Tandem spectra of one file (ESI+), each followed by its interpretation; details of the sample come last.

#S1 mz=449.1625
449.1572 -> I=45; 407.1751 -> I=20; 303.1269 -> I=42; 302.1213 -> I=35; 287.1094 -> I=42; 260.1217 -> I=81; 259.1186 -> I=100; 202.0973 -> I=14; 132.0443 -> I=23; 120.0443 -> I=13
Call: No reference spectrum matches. No formula scored well. Mass differences fit C6H10O5 to 287.1094. Retention time: 456 s.

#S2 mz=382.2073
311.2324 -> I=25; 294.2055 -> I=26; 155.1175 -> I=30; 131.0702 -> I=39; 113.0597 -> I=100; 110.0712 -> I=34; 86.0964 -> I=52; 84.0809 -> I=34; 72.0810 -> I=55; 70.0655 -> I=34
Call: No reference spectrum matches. No formula scored well. Low-mass fragments fit 131.0702 C6H11O3+, 113.0597 C6H9O2+, 110.0712 C5H8N3+, 86.0964 C5H12N+, 84.0809 C5H10N+, 72.0810 C4H10N+, 70.0655 C4H8N+. Possible markers: 110.0712 (histidine immonium), 86.0964 (leucine or isoleucine immonium), 84.0809 (lysine or pipecolate immonium). Retention time: 464 s.

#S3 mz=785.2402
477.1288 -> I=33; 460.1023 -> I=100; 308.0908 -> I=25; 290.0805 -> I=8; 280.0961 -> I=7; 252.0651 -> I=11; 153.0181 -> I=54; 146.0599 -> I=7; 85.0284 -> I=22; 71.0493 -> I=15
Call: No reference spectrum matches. No formula scored well. Low-mass fragments fit 85.0284 C4H5O2+, 71.0493 C4H7O+. Retention time: 457 s.

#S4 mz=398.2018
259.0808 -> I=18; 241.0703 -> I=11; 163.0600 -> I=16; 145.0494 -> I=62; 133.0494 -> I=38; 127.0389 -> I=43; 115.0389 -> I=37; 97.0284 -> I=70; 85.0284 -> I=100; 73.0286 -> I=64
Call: Tentatively C=C(C)CCOC1OC(COC2OCC(O)C(O)C2O)C(O)C(O)C1O or a related isomer (C16H28O10, [M+NH4]+). Class: Fatty Acyls. Retention time: 479 s.
Fragment ions: 73.0286 C3H5O2+ | 85.0284 C4H5O2+ | 97.0284 C5H5O2+ | 115.0389 C5H7O3+ | 127.0389 C6H7O3+ | 133.0494 C5H9O4+ | 145.0494 C6H9O4+ | 163.0600 C6H11O5+
Ranked candidates for C16H28O10 [M+NH4]+: C=C(C)CCOC1OC(COC2OCC(O)C(O)C2O)C(O)C(O)C1O (0.08) | C=C(C)CCOC1OC(COC2OC(CO)C(O)C2O)C(O)C(O)C1O (0.05) | CCC=CCOC1OC(COC2OCC(O)C(O)C2O)C(O)C(O)C1O (0.05) | other (0.82)

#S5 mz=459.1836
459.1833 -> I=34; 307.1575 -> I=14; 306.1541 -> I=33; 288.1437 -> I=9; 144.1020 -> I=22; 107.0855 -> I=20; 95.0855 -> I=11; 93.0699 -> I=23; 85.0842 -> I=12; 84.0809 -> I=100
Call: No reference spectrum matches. No formula scored well. Low-mass fragments fit 144.1020 C7H14NO2+, 107.0855 C8H11+, 95.0855 C7H11+, 93.0699 C7H9+, 84.0809 C5H10N+. Possible markers: 84.0809 (lysine or pipecolate immonium). Retention time: 483 s.

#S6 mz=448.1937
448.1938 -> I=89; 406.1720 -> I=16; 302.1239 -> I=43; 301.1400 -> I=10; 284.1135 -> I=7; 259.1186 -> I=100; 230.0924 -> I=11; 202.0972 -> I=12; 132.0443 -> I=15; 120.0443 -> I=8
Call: Tentatively NC1=NC2NCC(CNc3ccc(C(=O)NC(CCC(=O)O)C(=O)O)cc3)NC2C(=O)N1 (C19H25N7O6, [M+H]+). Class: Carboxylic acids and derivatives. Retention time: 456 s.
Fragment ions: 120.0443 C7H6NO+ | 132.0443 C8H6NO+ | 202.0972 C11H12N3O+ | 230.0924 C12H12N3O2+ | 302.1239 C14H16N5O3+ | 406.1720 C18H24N5O6+ | 448.1938 C19H26N7O6+ precursor
Ranked candidates for C19H25N7O6 [M+H]+: NC1=NC2NCC(CNc3ccc(C(=O)NC(CCC(=O)O)C(=O)O)cc3)NC2C(=O)N1 (0.60) | other (0.40)

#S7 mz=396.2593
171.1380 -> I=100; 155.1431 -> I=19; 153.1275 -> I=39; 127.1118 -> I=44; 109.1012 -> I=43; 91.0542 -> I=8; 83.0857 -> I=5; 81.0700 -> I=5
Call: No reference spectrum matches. Ranked ion formulas (unconfirmed): C18H38NO8+ (score 0.86, explains 97%). If right, neutral C18H34O8, [M+NH4]+. Under C18H38NO8+: assigned ions: 171.1380 C10H19O2+, 155.1431 C10H19O+, 153.1275 C10H17O+, 127.1118 C8H15O+, 109.1012 C8H13+, 91.0542 C7H7+, 83.0857 C6H11+, 81.0700 C6H9+. Retention time: 487 s.

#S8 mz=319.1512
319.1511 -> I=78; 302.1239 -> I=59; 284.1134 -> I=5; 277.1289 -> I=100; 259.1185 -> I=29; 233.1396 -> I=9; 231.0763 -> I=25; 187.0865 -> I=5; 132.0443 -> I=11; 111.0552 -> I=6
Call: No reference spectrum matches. Ranked ion formulas (unconfirmed): C14H19N6O3+ (score 0.71, explains 100%); C13H23N2O7+ (score 0.29, explains 78%). If right, neutral C14H18N6O3, [M+H]+. Under C14H19N6O3+: main product ions: 302.1239 C14H16N5O3+, 284.1134 C14H14N5O2+, 277.1289 C13H17N4O3+, 259.1185 C13H15N4O2+, 233.1396 C12H17N4O+, 231.0763 C12H11N2O3+, 187.0865 C11H11N2O+, 132.0443 C8H6NO+, 111.0552 C5H7N2O+. Mass differences fit NH3 to 302.1239. Retention time: 460 s.

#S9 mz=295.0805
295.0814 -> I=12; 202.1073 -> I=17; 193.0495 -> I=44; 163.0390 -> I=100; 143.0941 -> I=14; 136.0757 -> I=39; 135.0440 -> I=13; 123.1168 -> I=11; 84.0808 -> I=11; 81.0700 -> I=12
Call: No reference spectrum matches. No formula scored well. Mass differences fit C5H8O4 to 163.0390. Low-mass fragments fit 136.0757 C8H10NO+, 84.0808 C5H10N+, 81.0700 C6H9+. Possible markers: 136.0757 (tyrosine immonium). Retention time: 463 s.

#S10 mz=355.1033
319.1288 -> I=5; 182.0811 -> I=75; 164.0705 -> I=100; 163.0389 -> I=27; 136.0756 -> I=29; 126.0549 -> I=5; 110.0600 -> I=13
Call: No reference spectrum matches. Ranked ion formulas (unconfirmed): C17H15N4O5+ (score 0.56, explains 90%). If right, neutral C17H14N4O5, [M+H]+. Under C17H15N4O5+: main product ions: 164.0705 C9H10NO2+, 163.0389 C9H7O3+, 136.0756 C8H10NO+, 126.0549 C6H8NO2+, 110.0600 C6H8NO+. Retention time: 455 s.

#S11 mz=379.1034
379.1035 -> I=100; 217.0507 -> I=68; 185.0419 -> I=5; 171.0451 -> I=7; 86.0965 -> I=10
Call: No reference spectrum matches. No formula scored well. Mass differences fit C6H10O5 to 217.0507. Low-mass fragments fit 86.0965 C5H12N+. Possible markers: 86.0965 (leucine or isoleucine immonium). Retention time: 472 s.

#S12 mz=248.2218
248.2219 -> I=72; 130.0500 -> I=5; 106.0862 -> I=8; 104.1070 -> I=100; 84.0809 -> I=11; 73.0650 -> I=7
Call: Ion formula C13H30NO3+; adduct and structure open. Class: Organonitrogen compounds. A better scan would help confirm this. Retention time: 474 s.
Fragment ions: 73.0650 C4H9O+ | 84.0809 C5H10N+ | 104.1070 C5H14NO+ | 106.0862 C4H12NO2+ | 248.2219 C13H30NO3+ precursor

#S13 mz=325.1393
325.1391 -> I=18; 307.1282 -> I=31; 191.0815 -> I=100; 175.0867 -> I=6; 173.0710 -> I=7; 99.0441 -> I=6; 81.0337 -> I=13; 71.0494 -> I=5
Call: [M+H]+ of C15H20N2O6, probably Quinoxalinedione + 2Methyl +, Cc1cc2[nH]c(=O)c(=O)n(CC(O)C(O)C(O)CO)c2cc1C. Class: Diazanaphthalenes. Retention time: 486 s.
Fragment ions: 71.0494 C4H7O+ | 81.0337 C5H5O+ | 99.0441 C5H7O2+ | 173.0710 C10H9N2O+ | 175.0867 C10H11N2O+ | 191.0815 C10H11N2O2+ (*n1c(=O)c(=O)[nH]c2cc(C)c(C)cc21) | 307.1282 C15H19N2O5+ | 325.1391 C15H21N2O6+ precursor
Ranked candidates for C15H20N2O6 [M+H]+: Quinoxalinedione + 2Methyl +, Cc1cc2[nH]c(=O)c(=O)n(CC(O)C(O)C(O)CO)c2cc1C (0.78) | other (0.22)

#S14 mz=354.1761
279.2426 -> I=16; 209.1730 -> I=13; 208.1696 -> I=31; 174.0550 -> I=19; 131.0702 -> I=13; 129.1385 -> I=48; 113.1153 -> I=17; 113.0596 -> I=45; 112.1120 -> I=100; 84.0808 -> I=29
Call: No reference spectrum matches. No formula scored well. Low-mass fragments fit 131.0702 C6H11O3+, 129.1385 C7H17N2+, 113.0596 C6H9O2+, 112.1120 C7H14N+, 84.0808 C5H10N+. Possible markers: 84.0808 (lysine or pipecolate immonium). Retention time: 465 s.

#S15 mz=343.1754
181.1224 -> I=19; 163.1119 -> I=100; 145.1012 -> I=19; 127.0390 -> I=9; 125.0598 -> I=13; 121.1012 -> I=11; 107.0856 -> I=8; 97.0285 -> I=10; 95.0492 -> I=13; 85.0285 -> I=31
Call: C17H27O7+; most likely C17H26O7 as [M+H]+. No structure assigned. Retention time: 488 s.
Fragment ions: 85.0285 C4H5O2+ | 95.0492 C6H7O+ | 97.0285 C5H5O2+ | 107.0856 C8H11+ | 121.1012 C9H13+ | 125.0598 C7H9O2+ | 127.0390 C6H7O3+ | 145.1012 C11H13+ | 163.1119 C11H15O+ | 181.1224 C11H17O2+
Ranked candidates for C17H26O7 [M+H]+: Jasmolone glucoside, CCC=CCC1=C(C)C(OC2OC(CO)C(O)C(O)C2O)CC1=O (0.13) | other (0.87)

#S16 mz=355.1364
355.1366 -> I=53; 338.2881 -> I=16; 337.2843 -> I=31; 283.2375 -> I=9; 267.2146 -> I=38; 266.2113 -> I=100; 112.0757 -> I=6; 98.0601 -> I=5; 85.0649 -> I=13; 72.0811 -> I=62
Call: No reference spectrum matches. No formula scored well. Low-mass fragments fit 112.0757 C6H10NO+, 85.0649 C5H9O+, 72.0811 C4H10N+. Retention time: 482 s.

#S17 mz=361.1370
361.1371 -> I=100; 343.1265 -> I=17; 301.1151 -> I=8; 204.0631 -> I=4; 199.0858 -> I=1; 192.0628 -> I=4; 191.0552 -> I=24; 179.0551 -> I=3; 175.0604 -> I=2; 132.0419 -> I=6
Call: C16H22N2NaO6+; most likely C16H22N2O6 as [M+Na]+. No structure assigned. Another ion of the same compound would help confirm this. Retention time: 467 s.
Fragment ions: 132.0419 C6H7NNaO+ | 175.0604 C7H11O5+ | 179.0551 C6H11O6+ | 191.0552 C7H11O6+ | 192.0628 C8H11NNaO3+ | 199.0858 C12H11N2O+ | 204.0631 C9H11NNaO3+ | 301.1151 C14H18N2NaO4+ | 343.1265 C16H20N2NaO5+ | 361.1371 C16H22N2NaO6+ precursor

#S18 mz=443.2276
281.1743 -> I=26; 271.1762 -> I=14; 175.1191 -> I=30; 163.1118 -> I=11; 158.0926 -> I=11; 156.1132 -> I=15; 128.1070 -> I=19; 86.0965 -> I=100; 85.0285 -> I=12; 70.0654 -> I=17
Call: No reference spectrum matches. No formula scored well. Mass differences fit C6H10O5 to 281.1743. Low-mass fragments fit 163.1118 C11H15O+, 158.0926 C6H12N3O2+, 156.1132 C7H14N3O+, 128.1070 C7H14NO+, 86.0965 C5H12N+, 85.0285 C4H5O2+, 70.0654 C4H8N+. Possible markers: 86.0965 (leucine or isoleucine immonium), 70.0654 (proline immonium). Retention time: 482 s.

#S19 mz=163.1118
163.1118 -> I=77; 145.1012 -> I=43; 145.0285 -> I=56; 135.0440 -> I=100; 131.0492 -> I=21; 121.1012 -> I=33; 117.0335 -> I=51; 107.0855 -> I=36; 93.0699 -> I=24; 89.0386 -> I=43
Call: Ion formula C11H15O+; adduct and structure open. Retention time: 487 s.
Fragment ions: 89.0386 C7H5+ | 93.0699 C7H9+ | 107.0855 C8H11+ | 121.1012 C9H13+ | 145.1012 C11H13+ | 163.1118 C11H15O+ precursor

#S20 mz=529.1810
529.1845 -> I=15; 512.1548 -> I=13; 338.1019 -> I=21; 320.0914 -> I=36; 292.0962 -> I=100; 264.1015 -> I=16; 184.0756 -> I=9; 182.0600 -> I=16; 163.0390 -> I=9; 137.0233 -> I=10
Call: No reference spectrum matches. Ranked ion formulas (unconfirmed): C26H29N2O10+ (score 0.63, explains 100%). Under C26H29N2O10+: fragment formulas: 512.1548 C26H26NO10+, 338.1019 C19H16NO5+, 320.0914 C19H14NO4+, 292.0962 C18H14NO3+, 264.1015 C17H14NO2+, 184.0756 C12H10NO+, 182.0600 C12H8NO+, 163.0390 C9H7O3+, 137.0233 C7H5O3+. Mass differences fit NH3 to 512.1548. Retention time: 477 s.

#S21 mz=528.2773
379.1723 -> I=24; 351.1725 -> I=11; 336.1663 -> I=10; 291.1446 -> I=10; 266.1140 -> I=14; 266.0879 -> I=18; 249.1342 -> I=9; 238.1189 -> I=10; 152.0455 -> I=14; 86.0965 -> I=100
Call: Tentative composition C26H42NO10+. A better scan would help confirm this. Retention time: 471 s.
Fragment ions: 86.0965 C5H12N+ | 249.1342 C11H21O6+ | 266.0879 C9H16NO8+ | 266.1140 C14H18O5+• | 291.1446 C13H23O7+ | 336.1663 C14H26NO8+

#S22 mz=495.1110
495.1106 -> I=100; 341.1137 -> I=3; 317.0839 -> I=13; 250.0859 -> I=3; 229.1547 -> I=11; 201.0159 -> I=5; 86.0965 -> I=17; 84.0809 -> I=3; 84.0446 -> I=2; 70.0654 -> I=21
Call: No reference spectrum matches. No formula scored well. Low-mass fragments fit 86.0965 C5H12N+, 84.0809 C5H10N+, 84.0446 C4H6NO+, 70.0654 C4H8N+. Possible markers: 86.0965 (leucine or isoleucine immonium), 70.0654 (proline immonium). Retention time: 470 s.

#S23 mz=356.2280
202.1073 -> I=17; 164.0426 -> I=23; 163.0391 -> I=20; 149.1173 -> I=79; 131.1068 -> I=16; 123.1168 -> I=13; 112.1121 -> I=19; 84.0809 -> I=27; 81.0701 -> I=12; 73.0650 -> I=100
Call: Tentative composition C15H34NO8+. The call may need more than this one scan. Retention time: 473 s.
Fragment ions: 73.0650 C4H9O+ | 81.0701 C6H9+ | 123.1168 C9H15+ | 131.1068 C7H15O2+ | 149.1173 C7H17O3+ | 163.0391 C9H7O3+

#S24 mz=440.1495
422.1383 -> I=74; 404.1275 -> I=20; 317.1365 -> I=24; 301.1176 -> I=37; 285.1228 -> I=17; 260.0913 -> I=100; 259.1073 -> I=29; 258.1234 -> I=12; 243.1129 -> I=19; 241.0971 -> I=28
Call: C19H26N3O7S+; most likely C19H25N3O7S as [M+H]+. No structure assigned. Retention time: 480 s.
Fragment ions: 241.0971 C14H13N2O2+ | 243.1129 C14H15N2O2+ | 258.1234 C14H16N3O2+ | 259.1073 C14H15N2O3+ | 285.1228 C16H17N2O3+ | 301.1176 C16H17N2O4+ | 317.1365 C16H19N3O4+• | 404.1275 C19H22N3O5S+ | 422.1383 C19H24N3O6S+

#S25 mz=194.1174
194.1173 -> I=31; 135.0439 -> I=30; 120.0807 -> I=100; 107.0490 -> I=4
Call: Tentatively Ethyl L-phenylalanate, CCOC(=O)C(N)Cc1ccccc1 (C11H15NO2, [M+H]+). Retention time: 476 s.
Fragment ions: 107.0490 C7H7O+ | 120.0807 C8H10N+ | 135.0439 C8H7O2+ | 194.1173 C11H16NO2+ precursor
Ranked candidates for C11H15NO2 [M+H]+: Ethyl L-phenylalanate, CCOC(=O)C(N)Cc1ccccc1 (0.62) | other (0.38)

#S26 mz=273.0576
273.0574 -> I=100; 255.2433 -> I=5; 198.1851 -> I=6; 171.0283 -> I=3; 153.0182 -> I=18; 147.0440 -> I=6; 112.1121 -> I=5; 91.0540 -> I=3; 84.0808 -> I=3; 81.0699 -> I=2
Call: Reads as metal adduct ion. Retention time: 479 s.

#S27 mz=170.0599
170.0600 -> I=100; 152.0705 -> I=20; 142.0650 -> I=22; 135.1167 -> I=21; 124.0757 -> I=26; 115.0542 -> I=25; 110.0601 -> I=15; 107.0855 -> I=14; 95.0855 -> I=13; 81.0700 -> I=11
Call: C11H8NO+; most likely C11H7NO as [M+H]+. No structure assigned. Retention time: 457 s.

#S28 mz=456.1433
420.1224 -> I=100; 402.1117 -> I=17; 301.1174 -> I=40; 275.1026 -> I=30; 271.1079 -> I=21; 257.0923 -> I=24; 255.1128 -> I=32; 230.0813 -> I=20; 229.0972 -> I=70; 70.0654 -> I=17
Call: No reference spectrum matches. Ranked ion formulas (unconfirmed): C19H26N3O8S+ (score 0.88, explains 100%). If right, neutral C19H25N3O8S, [M+H]+. Under C19H26N3O8S+: fragments: 420.1224 C19H22N3O6S+, 402.1117 C19H20N3O5S+, 301.1174 C16H17N2O4+, 275.1026 C14H15N2O4+, 271.1079 C15H15N2O3+, 257.0923 C14H13N2O3+, 255.1128 C15H15N2O2+, 229.0972 C13H13N2O2+, 70.0654 C4H8N+. Mass differences fit 2 H2O to 420.1224, 3 H2O to 402.1117. Retention time: 462 s.

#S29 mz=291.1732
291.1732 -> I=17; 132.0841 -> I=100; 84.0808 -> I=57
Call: C13H27N2O3S+; most likely C13H26N2O3S as [M+H]+. No structure assigned. Class: Carboxylic acids and derivatives. A better scan would help confirm this. Retention time: 470 s.
Fragment ions: 84.0808 C5H10N+ | 132.0841 C6H14NS+ | 291.1732 C13H27N2O3S+ precursor

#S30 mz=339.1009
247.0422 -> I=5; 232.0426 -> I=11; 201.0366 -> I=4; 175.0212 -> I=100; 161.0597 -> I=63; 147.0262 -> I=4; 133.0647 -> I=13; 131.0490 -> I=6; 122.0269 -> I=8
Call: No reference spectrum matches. Ranked ion formulas (unconfirmed): C15H19N2O5S+ (score 0.65, explains 92%). If right, neutral C15H18N2O5S, [M+H]+. Under C15H19N2O5S+: fragment formulas: 247.0422 C13H11O3S+, 232.0426 C12H10NO2S+, 201.0366 C12H9OS+, 175.0212 C10H7OS+, 161.0597 C10H9O2+, 147.0262 C9H7S+, 133.0647 C9H9O+, 131.0490 C9H7O+, 122.0269 C3H8NO2S+. Retention time: 457 s.

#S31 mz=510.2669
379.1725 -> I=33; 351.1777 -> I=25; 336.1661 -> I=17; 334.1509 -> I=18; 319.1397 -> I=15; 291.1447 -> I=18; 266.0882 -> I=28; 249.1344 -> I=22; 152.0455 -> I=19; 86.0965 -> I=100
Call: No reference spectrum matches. No formula scored well. Low-mass fragments fit 152.0455 C6H6N3O2+, 86.0965 C5H12N+. Possible markers: 86.0965 (leucine or isoleucine immonium). Retention time: 472 s.

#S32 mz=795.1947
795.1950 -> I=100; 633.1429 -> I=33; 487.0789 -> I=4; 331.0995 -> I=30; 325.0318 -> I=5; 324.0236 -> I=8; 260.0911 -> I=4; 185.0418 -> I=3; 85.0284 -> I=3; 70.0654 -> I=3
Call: C33H40NaO21+; most likely C33H40O21 as [M+Na]+. No structure assigned. Class: Flavonoids. Retention time: 476 s.
Fragment ions: 85.0284 C4H5O2+ | 185.0418 C6H10NaO5+ | 324.0236 C15H9NaO7+• | 325.0318 C15H10NaO7+ | 331.0995 C12H20NaO9+ | 487.0789 C12H23O20+ | 633.1429 C27H30NaO16+ | 795.1950 C33H40NaO21+ precursor
Ranked candidates for C33H40O21 [M+Na]+: quercetin 3-rutinoside-7-galactoside, CC1OC(OCC2OC(Oc3c(-c4ccc(O)c(O)c4)oc4cc(OC5OC(CO)C(O)C(O)C5O)cc(O)c4c3=O)C(O)C(O)C2O)C(O)C(O)C1O (0.15) | CC1OC(Oc2cc(O)c3c(=O)c(OC4OC(CO)C(O)C(O)C4O)c(-c4ccc(O)c(O)c4)oc3c2)C(O)C(O)C1OC1OC(CO)C(O)C(O)C1O (0.06) | other (0.79)

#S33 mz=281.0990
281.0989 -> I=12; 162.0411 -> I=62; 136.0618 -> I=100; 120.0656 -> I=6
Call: Tentatively 3-hydroxy-2-(7H-purin-6-ylcarbamoylamino)butanoic acid, CC(O)C(NC(=O)Nc1ncnc2nc[nH]c12)C(=O)O (C10H12N6O4, [M+H]+). Retention time: 485 s.
Fragment ions: 120.0656 C4H10NO3+ | 136.0618 C5H6N5+ | 162.0411 C6H4N5O+ | 281.0989 C10H13N6O4+ precursor
Ranked candidates for C10H12N6O4 [M+H]+: 3-hydroxy-2-(7H-purin-6-ylcarbamoylamino)butanoic acid, CC(O)C(NC(=O)Nc1ncnc2nc[nH]c12)C(=O)O (0.66) | other (0.34)

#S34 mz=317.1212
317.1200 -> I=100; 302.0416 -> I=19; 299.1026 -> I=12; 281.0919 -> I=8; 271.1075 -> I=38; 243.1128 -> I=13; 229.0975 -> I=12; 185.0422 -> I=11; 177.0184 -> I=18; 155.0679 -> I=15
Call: C12H22NaO8+; most likely C12H22O8 as [M+Na]+. No structure assigned. Retention time: 487 s.

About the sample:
Organism: Solanum lycopersicum
MS platform: Q Exactive
Extract: methanol-water (1:1)
Time: 2 days post planting
Method: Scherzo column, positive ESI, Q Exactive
Material: Seedling
Data set: Tomato Endophyte Positive Mode
